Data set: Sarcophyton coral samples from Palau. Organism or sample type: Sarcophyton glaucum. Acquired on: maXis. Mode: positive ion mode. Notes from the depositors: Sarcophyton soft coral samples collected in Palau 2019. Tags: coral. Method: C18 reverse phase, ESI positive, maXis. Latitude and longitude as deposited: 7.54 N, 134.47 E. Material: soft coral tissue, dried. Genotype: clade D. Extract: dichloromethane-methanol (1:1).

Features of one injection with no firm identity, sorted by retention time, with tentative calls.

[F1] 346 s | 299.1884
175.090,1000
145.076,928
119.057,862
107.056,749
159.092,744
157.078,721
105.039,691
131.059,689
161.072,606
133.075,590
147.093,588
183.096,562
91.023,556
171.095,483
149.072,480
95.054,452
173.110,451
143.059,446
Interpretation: Unknown.

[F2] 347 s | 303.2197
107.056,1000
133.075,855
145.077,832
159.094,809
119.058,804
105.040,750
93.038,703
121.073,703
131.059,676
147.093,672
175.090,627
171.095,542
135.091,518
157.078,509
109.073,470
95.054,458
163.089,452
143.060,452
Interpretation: Small ions: 143.060 C9H7N2+.

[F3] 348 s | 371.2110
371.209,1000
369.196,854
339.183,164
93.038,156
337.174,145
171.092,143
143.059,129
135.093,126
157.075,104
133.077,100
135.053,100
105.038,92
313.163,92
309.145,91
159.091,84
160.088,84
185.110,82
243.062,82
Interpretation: Mass differences fit CH4O to 339.183. Small ions: 171.092 C11H11N2+.

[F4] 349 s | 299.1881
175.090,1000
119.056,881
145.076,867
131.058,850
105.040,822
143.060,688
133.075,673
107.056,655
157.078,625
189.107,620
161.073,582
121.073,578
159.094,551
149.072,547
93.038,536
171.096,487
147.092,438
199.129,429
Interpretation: Small ions: 143.060 C9H7N2+.

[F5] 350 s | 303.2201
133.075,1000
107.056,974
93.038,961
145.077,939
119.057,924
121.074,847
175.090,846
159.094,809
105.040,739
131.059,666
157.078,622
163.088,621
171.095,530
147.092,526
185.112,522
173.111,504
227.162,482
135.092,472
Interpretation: Unknown.

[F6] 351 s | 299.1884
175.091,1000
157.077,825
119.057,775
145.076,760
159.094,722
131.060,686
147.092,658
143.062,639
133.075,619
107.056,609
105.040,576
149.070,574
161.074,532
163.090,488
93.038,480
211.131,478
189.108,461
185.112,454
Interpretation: No confident match or formula.

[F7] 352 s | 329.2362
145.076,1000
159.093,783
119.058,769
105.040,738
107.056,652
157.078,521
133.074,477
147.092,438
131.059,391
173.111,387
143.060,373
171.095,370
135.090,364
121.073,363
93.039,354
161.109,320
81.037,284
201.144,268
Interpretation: Unknown.

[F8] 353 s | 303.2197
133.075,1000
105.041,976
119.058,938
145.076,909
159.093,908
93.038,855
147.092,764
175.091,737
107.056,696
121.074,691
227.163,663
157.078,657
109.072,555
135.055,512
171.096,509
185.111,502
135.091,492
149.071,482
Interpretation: Unassigned.

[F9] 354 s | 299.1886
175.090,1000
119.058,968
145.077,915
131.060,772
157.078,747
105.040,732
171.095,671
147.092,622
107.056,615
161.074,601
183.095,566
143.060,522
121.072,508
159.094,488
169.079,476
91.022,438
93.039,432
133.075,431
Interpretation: No annotation.

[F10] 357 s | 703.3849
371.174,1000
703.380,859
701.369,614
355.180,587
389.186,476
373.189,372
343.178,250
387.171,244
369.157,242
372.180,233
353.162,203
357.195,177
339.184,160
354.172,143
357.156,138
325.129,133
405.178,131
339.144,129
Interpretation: Candidate ion formulas, none certain: C34H59N2O11S+ (100% of fragment height).

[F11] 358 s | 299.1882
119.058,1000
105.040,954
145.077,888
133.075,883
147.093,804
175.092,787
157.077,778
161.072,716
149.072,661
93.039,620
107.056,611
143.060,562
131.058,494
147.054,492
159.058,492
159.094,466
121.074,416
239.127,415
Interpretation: Small ions: 143.060 C9H7N2+.

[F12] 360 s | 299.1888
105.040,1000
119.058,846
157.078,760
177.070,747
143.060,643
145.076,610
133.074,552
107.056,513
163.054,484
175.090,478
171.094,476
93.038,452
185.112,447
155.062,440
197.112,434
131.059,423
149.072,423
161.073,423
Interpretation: Unknown.

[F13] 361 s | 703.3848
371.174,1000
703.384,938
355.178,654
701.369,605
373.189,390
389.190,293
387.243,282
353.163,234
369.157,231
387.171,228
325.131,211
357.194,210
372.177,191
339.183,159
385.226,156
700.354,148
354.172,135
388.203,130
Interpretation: Candidate ion formulas, none certain: C34H59N2O11S+ (96% of fragment height).

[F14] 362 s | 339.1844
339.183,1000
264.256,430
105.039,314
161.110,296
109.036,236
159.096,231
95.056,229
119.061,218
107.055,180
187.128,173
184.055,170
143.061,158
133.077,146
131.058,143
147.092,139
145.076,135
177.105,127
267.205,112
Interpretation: Small ions: 143.061 C9H7N2+, 119.061 C7H7N2+.

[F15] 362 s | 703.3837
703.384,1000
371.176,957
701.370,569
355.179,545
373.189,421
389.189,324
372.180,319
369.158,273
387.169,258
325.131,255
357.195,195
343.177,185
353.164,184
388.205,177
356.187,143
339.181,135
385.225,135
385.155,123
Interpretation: Candidate ion formulas, none certain: C34H59N2O11S+ (100% of fragment height).

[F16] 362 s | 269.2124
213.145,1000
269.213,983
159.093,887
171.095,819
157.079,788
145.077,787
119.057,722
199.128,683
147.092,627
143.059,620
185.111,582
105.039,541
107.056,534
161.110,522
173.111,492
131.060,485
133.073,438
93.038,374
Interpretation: Unknown.

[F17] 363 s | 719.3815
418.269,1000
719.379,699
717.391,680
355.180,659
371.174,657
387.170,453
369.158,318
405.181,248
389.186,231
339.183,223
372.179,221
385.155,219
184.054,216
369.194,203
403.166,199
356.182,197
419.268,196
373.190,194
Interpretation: Tentative composition C43H51N4O6+. A better scan would help confirm this. Estimated probability 0.71.
Peak formulas, by exact mass: 719.379: C43H51N4O6+ (precursor); 419.268: C27H35N2O2+; 418.269: C23H36N3O4+; 405.181: C24H25N2O4+; 403.166: C24H23N2O4+; 389.186: C24H25N2O3+; 387.170: C24H23N2O3+; 385.155: C24H21N2O3+; 373.190: C24H25N2O2+; 371.174: C21H25NO5+•; 369.194: C22H27NO4+•; 369.158: C21H23NO5+•; 355.180: C24H23N2O+

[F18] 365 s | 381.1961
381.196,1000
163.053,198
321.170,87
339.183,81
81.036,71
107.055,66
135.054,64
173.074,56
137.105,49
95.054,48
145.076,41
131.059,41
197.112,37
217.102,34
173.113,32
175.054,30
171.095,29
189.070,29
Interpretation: No annotation.

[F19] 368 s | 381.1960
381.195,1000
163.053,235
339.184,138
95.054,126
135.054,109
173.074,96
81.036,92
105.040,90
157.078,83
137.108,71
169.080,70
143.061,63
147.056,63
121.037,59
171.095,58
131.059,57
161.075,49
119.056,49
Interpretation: Mass differences fit C2H2O to 339.184.

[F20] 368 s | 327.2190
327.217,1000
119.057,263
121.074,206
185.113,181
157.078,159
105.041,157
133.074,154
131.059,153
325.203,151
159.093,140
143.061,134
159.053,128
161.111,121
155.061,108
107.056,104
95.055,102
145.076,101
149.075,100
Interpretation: Small ions: 143.061 C9H7N2+.

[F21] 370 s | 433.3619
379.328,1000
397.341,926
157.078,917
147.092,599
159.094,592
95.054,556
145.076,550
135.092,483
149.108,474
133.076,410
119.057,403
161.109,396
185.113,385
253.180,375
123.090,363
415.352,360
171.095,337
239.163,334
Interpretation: Mass differences fit 2 H2O to 397.341, 3 H2O to 379.328. Small ions: 149.108 C9H13N2+, 135.092 C8H11N2+, 133.076 C8H9N2+.

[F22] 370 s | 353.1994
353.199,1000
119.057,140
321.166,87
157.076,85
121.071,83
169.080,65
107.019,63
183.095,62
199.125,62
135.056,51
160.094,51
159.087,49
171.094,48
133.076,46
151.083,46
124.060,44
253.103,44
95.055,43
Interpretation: Small ions: 133.076 C8H9N2+.

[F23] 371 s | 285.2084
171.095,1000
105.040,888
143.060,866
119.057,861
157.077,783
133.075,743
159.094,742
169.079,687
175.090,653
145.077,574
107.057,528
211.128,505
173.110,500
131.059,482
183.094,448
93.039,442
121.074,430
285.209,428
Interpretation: Small ions: 143.060 C9H7N2+.

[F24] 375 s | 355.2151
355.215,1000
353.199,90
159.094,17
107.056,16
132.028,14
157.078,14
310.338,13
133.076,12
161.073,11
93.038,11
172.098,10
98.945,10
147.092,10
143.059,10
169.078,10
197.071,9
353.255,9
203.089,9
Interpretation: Small ions: 133.076 C8H9N2+.

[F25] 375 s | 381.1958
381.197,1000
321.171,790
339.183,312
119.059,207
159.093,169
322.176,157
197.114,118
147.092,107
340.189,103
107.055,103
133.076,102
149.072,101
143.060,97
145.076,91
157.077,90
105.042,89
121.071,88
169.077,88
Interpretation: Small ions: 169.077 C11H9N2+, 133.076 C8H9N2+.
